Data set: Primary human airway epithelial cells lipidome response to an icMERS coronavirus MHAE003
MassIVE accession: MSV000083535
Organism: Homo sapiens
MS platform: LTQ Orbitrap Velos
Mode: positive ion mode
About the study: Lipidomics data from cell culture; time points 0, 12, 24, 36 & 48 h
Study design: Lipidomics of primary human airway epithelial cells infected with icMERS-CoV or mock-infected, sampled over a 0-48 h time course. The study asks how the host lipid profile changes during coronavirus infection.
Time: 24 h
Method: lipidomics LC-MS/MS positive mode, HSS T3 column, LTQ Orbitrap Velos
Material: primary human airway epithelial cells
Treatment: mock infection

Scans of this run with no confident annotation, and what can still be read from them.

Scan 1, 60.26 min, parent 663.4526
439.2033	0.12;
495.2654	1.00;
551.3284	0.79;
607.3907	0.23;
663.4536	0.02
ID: Likely Tris(2,4-di-tert-butylphenyl)phosphate, CC(C)(C)c1ccc(OP(=O)(Oc2ccc(C(C)(C)C)cc2C(C)(C)C)Oc2ccc(C(C)(C)C)cc2C(C)(C)C)c(C(C)(C)C)c1 (C42H63O4P, [M+H]+). Class: Organic phosphoric acids and derivatives.
Peaks:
663.4536 = C42H64O4P+ precursor
607.3907 = C38H56O4P+
551.3284 = C34H48O4P+
495.2654 = C30H40O4P+
439.2033 = C26H32O4P+
Possible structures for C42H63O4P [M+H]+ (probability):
Tris(2,4-di-tert-butylphenyl)phosphate, CC(C)(C)c1ccc(OP(=O)(Oc2ccc(C(C)(C)C)cc2C(C)(C)C)Oc2ccc(C(C)(C)C)cc2C(C)(C)C)c(C(C)(C)C)c1 0.80
tris(3,5-ditert-butylphenyl) phosphate, CC(C)(C)c1cc(OP(=O)(Oc2cc(C(C)(C)C)cc(C(C)(C)C)c2)Oc2cc(C(C)(C)C)cc(C(C)(C)C)c2)cc(C(C)(C)C)c1 0.04
not listed 0.16

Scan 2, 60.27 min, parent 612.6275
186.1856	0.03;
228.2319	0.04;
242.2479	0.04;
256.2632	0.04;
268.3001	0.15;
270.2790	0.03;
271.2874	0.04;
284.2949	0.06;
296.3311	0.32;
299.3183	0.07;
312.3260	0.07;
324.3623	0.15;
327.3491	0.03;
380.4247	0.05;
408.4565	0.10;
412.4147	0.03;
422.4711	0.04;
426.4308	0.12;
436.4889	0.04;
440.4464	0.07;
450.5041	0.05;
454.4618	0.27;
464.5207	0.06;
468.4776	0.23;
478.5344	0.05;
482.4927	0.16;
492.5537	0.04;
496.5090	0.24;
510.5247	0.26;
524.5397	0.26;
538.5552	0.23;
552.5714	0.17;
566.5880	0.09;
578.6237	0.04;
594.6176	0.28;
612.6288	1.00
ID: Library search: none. Candidate ion formulas, none certain: C39H82NO3+ (score 0.89, explains 100%). The first would be C39H81NO3 as [M+H]+. Under C39H82NO3+: main product ions: 594.6176 C39H80NO2+, 566.5880 C37H76NO2+, 552.5714 C36H74NO2+, 538.5552 C35H72NO2+, 524.5397 C34H70NO2+, 510.5247 C33H68NO2+, 496.5090 C32H66NO2+, 482.4927 C31H64NO2+, 478.5344 C33H68N+, 468.4776 C30H62NO2+, 464.5207 C32H66N+, 454.4618 C29H60NO2+, 450.5041 C31H64N+, 440.4464 C28H58NO2+, 436.4889 C30H62N+, 426.4308 C27H56NO2+, 422.4711 C29H60N+, 412.4147 C26H54NO2+, 408.4565 C28H58N+, 380.4247 C26H54N+, 324.3623 C22H46N+, 312.3260 C20H42NO+, 296.3311 C20H42N+, 284.2949 C18H38NO+, 270.2790 C17H36NO+, 268.3001 C18H38N+, 256.2632 C16H34NO+, 242.2479 C15H32NO+, 228.2319 C14H30NO+, 186.1856 C11H24NO+. Mass differences fit H2O to 594.6176, C2H6O to 566.5880.

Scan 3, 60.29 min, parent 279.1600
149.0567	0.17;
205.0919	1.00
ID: Best ion formula, uncertain: C16H23O4+. This scan alone may not settle the call. Much of the strong signal is not assigned to this ion.

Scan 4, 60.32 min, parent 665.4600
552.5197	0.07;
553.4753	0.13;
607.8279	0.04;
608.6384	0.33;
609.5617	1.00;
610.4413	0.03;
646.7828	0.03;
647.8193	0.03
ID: Best ion formula, uncertain: C42H64O4P+. The selected precursor is its M+2 isotope peak.

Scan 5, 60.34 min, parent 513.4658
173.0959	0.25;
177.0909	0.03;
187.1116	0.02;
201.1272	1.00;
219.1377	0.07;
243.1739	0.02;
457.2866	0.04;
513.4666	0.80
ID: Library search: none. Candidate ion formulas, none certain: C35H61O2+ (score 0.89, explains 90%). The first would be C35H60O2 as [M+H]+. Under C35H61O2+: fragments: 219.1377 C14H19O2+, 201.1272 C14H17O+, 173.0959 C12H13O+.

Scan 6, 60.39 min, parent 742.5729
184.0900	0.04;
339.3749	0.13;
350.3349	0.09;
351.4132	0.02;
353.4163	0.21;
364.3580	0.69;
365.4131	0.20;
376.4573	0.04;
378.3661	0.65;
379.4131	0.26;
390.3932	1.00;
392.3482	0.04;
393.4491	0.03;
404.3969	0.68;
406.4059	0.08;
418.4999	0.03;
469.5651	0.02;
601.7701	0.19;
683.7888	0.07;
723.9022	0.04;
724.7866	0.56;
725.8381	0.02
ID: Ion formula C42H81NO7P+; adduct and structure open. This scan alone may not settle the call. Much of the strong signal is not assigned to this ion.

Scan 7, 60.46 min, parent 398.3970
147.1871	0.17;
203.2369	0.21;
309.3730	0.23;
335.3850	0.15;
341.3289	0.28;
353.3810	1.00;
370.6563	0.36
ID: Ion formula C25H52NO2+; adduct and structure open. This scan alone may not settle the call.

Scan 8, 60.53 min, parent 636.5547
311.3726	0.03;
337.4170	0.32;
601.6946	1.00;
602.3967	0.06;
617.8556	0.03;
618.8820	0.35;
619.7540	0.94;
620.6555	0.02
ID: Ion formula C39H74NO5+; adduct and structure open. This scan alone may not settle the call. Much of the strong signal is not assigned to this ion.
